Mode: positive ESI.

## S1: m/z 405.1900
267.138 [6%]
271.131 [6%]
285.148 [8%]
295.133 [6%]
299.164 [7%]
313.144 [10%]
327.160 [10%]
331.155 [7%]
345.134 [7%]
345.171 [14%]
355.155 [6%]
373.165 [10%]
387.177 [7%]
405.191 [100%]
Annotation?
Tentative composition C22H29O7+. This spectrum alone may not be enough to confirm it. RT = 8.0 min

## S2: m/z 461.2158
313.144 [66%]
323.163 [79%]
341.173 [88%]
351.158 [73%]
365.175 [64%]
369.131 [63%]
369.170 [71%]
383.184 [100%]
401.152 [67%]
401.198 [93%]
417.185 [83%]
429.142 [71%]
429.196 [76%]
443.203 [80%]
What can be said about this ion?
The ion is C25H33O8+. RT = 8.0 min

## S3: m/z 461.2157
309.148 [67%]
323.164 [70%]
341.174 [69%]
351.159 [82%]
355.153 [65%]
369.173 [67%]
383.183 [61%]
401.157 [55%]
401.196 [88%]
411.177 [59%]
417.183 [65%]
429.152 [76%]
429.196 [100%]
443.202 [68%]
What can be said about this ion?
Tentative composition C25H33O8+. A better scan would help confirm this. RT = 8.1 min

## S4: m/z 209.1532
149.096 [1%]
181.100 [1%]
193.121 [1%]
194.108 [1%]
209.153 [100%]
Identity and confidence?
Tentative composition C13H21O2+. RT = 8.1 min

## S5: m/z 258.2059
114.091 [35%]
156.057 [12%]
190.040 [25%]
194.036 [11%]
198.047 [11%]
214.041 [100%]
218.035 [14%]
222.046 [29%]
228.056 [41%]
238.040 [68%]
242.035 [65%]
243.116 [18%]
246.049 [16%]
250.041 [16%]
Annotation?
The ion is C14H28NO3+. A better scan would help confirm this. RT = 8.1 min

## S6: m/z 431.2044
311.164 [6%] C20H23O3+
321.147 [4%] C21H21O3+
325.142 [4%] C20H21O4+
339.158 [6%] C21H23O4+ (loss of C3H8O3)
339.194 [3%] C22H27O3+ (loss of C2H4O4)
353.175 [5%]
371.146 [4%]
371.185 [8%]
387.216 [4%] C23H31O5+ (loss of CO2)
395.183 [4%]
399.181 [7%]
413.189 [4%]
413.240 [3%]
431.206 [100%] C24H31O7+ (precursor)
What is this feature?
Tentative composition C24H31O7+. A better scan would help confirm this. Confidence 0.88. RT = 8.7 min

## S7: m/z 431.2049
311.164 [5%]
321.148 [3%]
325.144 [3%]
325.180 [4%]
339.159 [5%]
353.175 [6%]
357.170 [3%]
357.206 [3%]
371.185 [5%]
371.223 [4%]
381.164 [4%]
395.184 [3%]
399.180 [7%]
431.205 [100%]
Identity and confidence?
Tentative composition C24H31O7+. A better scan would help confirm this. RT = 8.8 min

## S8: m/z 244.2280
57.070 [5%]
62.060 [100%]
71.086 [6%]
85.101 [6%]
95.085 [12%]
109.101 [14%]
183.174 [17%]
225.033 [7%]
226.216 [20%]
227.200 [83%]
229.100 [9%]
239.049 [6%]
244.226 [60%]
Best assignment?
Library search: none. No formula scored well. Losses from the precursor: NH3 to 227.200. Small ions: 85.101 C6H13+, 71.086 C5H11+, 62.060 C2H8NO+, 57.070 C4H9+. RT = 8.8 min

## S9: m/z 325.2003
209.116 [49%] C12H17O3+
237.111 [100%] C13H17O4+ (loss of C5H12O)
251.145 [5%]
265.121 [5%]
265.158 [5%]
269.137 [17%] C14H21O5+ (loss of C4H8)
293.152 [3%]
Best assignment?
C18H29O5+; most likely C18H28O5 as [M+H]+. No structure assigned. A better scan would help confirm this. Confidence 0.78. RT = 9.2 min

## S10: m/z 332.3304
119.085 [96%] C9H11+
212.237 [28%] C14H30N+
214.252 [4%] C14H32N+
332.330 [100%] C23H42N+ (precursor)
Annotation?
[M]+ of C23H42N; probably dodecyl-[(4-ethylphenyl)methyl]-dimethylazanium, CCCCCCCCCCCC[N+](C)(C)Cc1ccc(CC)cc1 or a near isomer. Class: Benzene and substituted derivatives. Confidence 0.72. RT = 9.2 min.
Possible structures for C23H42N [M]+ (probability): dodecyl-[(4-ethylphenyl)methyl]-dimethylazanium, CCCCCCCCCCCC[N+](C)(C)Cc1ccc(CC)cc1: 72% | something else: 28%

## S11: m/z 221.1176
137.059 [2%]
161.096 [2%]
165.054 [48%] C9H9O3+ (loss of C4H8)
175.112 [2%] C12H15O+ (loss of CH2O2)
179.106 [36%] C11H15O2+ (loss of C2H2O)
187.054 [2%]
193.121 [3%] C12H17O2+ (loss of CO)
197.038 [1%]
203.106 [8%] C13H15O2+ (loss of H2O)
211.054 [3%]
215.048 [4%]
221.116 [100%] C13H17O3+ (precursor)
Best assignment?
C13H17O3+; most likely C13H16O3 as [M+H]+. No structure assigned. Confidence 0.79. RT = 9.6 min

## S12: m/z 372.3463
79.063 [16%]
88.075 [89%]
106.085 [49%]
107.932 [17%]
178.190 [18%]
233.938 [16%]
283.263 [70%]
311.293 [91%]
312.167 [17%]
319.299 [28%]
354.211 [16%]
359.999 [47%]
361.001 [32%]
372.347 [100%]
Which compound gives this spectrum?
The ion is C22H46NO3+. RT = 9.6 min

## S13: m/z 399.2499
57.069 [17%] C4H9+
83.085 [22%] C6H11+
101.096 [27%] C6H13O+
143.010 [26%] C2H8O5P+
199.072 [100%] C6H16O5P+
296.294 [17%]
299.161 [19%] C12H28O6P+
321.185 [13%]
339.194 [29%]
367.189 [21%]
381.204 [13%]
381.243 [13%]
383.999 [18%]
399.253 [40%] C18H40O7P+ (precursor)
Best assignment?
[M+H]+ of C18H39O7P; best candidate, uncertain: Tri(butoxyethyl)phosphate, CCCCOCCOP(=O)(OCCOCCCC)OCCOCCCC. Class: Organic phosphoric acids and derivatives. Confidence 0.61. RT = 9.7 min.
Possible structures for C18H39O7P [M+H]+ (probability): Tri(butoxyethyl)phosphate, CCCCOCCOP(=O)(OCCOCCCC)OCCOCCCC: 61% | something else: 39%

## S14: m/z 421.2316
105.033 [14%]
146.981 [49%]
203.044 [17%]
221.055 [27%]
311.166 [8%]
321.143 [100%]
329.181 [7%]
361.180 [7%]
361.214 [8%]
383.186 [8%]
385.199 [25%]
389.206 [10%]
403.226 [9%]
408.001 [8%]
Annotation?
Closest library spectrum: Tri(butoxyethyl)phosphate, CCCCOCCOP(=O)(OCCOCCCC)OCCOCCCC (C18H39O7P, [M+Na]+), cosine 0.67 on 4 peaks; too weak to name it. No formula scored well. RT = 9.7 min

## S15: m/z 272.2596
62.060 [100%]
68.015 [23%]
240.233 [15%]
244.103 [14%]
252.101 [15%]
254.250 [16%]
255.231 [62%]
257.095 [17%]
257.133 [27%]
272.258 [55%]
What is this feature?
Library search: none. No formula scored well. Losses from the precursor: H2O to 254.250, CH4O to 240.233. RT = 9.7 min

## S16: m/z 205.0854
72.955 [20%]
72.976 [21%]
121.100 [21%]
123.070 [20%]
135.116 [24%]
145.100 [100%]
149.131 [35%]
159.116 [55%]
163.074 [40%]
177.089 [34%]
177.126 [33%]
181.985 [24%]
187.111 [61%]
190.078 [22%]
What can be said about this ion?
Tentative composition C12H13O3+. RT = 9.8 min

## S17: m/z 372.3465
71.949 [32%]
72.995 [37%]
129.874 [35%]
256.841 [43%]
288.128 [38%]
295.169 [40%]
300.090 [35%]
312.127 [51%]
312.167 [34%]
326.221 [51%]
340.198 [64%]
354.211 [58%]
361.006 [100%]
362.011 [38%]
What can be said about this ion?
The ion is C22H46NO3+. A better scan would help confirm this. RT = 9.8 min

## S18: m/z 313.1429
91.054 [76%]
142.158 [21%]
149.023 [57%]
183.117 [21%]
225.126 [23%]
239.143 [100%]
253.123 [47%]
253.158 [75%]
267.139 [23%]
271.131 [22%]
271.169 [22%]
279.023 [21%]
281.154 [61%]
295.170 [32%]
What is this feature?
The ion is C19H21O4+. RT = 9.8 min

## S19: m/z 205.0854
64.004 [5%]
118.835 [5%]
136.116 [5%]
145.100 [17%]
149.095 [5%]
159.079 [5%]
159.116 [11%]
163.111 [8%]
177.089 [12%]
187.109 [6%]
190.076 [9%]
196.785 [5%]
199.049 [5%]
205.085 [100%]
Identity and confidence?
The ion is C12H13O3+. A better scan would help confirm this. RT = 9.8 min

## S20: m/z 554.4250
57.069 [3%]
71.085 [6%] C5H11+
85.101 [6%] C6H13+
87.044 [100%] C4H7O2+
89.059 [4%] C4H9O2+
131.070 [4%] C6H11O3+
133.085 [5%] C6H13O3+
Best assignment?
[M+NH4]+ of C28H56O9; a weak lead is CCCCCCCCCCCCOCCOCCOCCOCCOCCOCCOCCOC(C)=O or something close to it. Class: Carboxylic acids and derivatives. Confidence 0.52. RT = 10.4 min.
Possible structures for C28H56O9 [M+NH4]+ (probability): CCCCCCCCCCCCOCCOCCOCCOCCOCCOCCOCCOC(C)=O: 52% | something else: 48%

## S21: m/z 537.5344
281.295 [24%] C18H37N2+
282.279 [100%] C18H36NO+
299.305 [31%] C18H39N2O+
Identity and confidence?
[M+H]+ of C34H68N2O2; probably N-[2-(hexadecanoylamino)ethyl]hexadecanamide, CCCCCCCCCCCCCCCC(=O)NCCNC(=O)CCCCCCCCCCCCCCC or a near isomer. Class: Fatty Acyls. Confidence 0.73. RT = 11.2 min.
Possible structures for C34H68N2O2 [M+H]+ (probability): N-[2-(hexadecanoylamino)ethyl]hexadecanamide, CCCCCCCCCCCCCCCC(=O)NCCNC(=O)CCCCCCCCCCCCCCC: 73% | 2-hexyl-N-[2-(2-hexyldecanoylamino)ethyl]decanamide, CCCCCCCCC(CCCCCC)C(=O)NCCNC(=O)C(CCCCCC)CCCCCCCC: 4% | something else: 23%

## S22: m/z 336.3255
81.069 [16%] C6H9+
83.085 [13%] C6H11+
95.085 [23%] C7H11+
97.100 [17%] C7H13+
109.101 [23%] C8H13+
114.091 [11%] C6H12NO+
121.101 [12%] C9H13+
123.116 [16%] C9H15+
128.106 [12%] C7H14NO+
135.116 [13%] C10H15+
137.132 [12%] C10H17+
301.288 [59%] C22H37+ (loss of H2O + NH3)
319.298 [100%] C22H39O+ (loss of NH3)
336.324 [66%] C22H42NO+ (precursor)
Annotation?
The ion is C22H42NO+. Confidence 0.99. RT = 11.3 min

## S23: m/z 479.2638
63.060 [3%]
161.966 [3%]
211.128 [3%]
239.123 [3%]
259.954 [3%]
301.234 [3%]
324.381 [4%]
329.716 [3%]
345.278 [3%]
376.015 [4%]
399.306 [100%] C21H44NaO5+ (loss of SO3)
What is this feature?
[M+Na]+ of C21H44O8S; probably CCCCCCCCCCCCCOCCOCCOCCOCCOS(=O)(=O)O or a near isomer. Confidence 0.70. RT = 11.4 min.
Possible structures for C21H44O8S [M+Na]+ (probability): CCCCCCCCCCCCCOCCOCCOCCOCCOS(=O)(=O)O: 70% | something else: 30%

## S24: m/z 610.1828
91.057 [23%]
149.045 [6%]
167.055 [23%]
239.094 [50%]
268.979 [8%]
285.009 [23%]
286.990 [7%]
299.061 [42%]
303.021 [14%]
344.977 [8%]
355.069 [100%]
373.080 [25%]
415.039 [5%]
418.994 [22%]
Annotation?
Likely siloxane background ion. Confidence 0.95. RT = 11.6 min

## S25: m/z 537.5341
281.294 [24%] C18H37N2+
282.278 [100%] C18H36NO+
299.305 [32%] C18H39N2O+
What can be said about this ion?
[M+H]+ of C34H68N2O2; probably N-[2-(hexadecanoylamino)ethyl]hexadecanamide, CCCCCCCCCCCCCCCC(=O)NCCNC(=O)CCCCCCCCCCCCCCC or a near isomer. Class: Fatty Acyls. Confidence 0.73. RT = 11.8 min.
Possible structures for C34H68N2O2 [M+H]+ (probability): N-[2-(hexadecanoylamino)ethyl]hexadecanamide, CCCCCCCCCCCCCCCC(=O)NCCNC(=O)CCCCCCCCCCCCCCC: 73% | 2-hexyl-N-[2-(2-hexyldecanoylamino)ethyl]decanamide, CCCCCCCCC(CCCCCC)C(=O)NCCNC(=O)C(CCCCCC)CCCCCCCC: 4% | something else: 23%

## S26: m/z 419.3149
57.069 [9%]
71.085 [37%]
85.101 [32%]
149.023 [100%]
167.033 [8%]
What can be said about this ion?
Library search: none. Formula candidates: C26H43O4+, score 0.83. If right, neutral C26H42O4, [M+H]+. Under C26H43O4+: peaks explained: 167.033 C8H7O4+, 149.023 C8H5O3+, 85.101 C6H13+, 71.085 C5H11+, 57.069 C4H9+. RT = 11.9 min

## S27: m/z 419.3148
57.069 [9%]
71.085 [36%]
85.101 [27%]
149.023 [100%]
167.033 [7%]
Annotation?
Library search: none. Formula candidates: C26H43O4+, score 0.89. If right, neutral C26H42O4, [M+H]+. Under C26H43O4+: fragment formulas: 167.033 C8H7O4+, 149.023 C8H5O3+, 85.101 C6H13+, 71.085 C5H11+, 57.069 C4H9+. RT = 11.9 min

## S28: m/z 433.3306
57.070 [10%] C4H9+
71.085 [46%] C5H11+
85.101 [51%] C6H13+
149.023 [100%] C8H5O3+
167.033 [6%] C8H7O4+
What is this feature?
C27H45O4+; most likely C27H44O4 as [M+H]+. No structure assigned. Class: Benzene and substituted derivatives. Confidence 0.91. RT = 12.0 min.
Possible structures for C27H44O4 [M+H]+ (probability): CC(C)CCCCCCCOC(=O)c1ccccc1C(=O)OCCCCCCC(C)C: 14% | 2-O-decyl 1-O-nonyl benzene-1,2-dicarboxylate, CCCCCCCCCCOC(=O)c1ccccc1C(=O)OCCCCCCCCC: 9% | something else: 77%

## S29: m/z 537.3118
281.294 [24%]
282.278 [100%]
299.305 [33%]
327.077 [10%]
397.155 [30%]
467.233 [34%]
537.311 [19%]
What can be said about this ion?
Tentative composition C33H46O4P+. Some main peaks are unassigned, so the spectrum may be mixed. RT = 12.0 min

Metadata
Source given for the study: environmental samples
Acquired on: Q Exactive
This injection: setting: California Current Ecosystem, deep water (>500 m); material: deep seawater dissolved organic matter
Study: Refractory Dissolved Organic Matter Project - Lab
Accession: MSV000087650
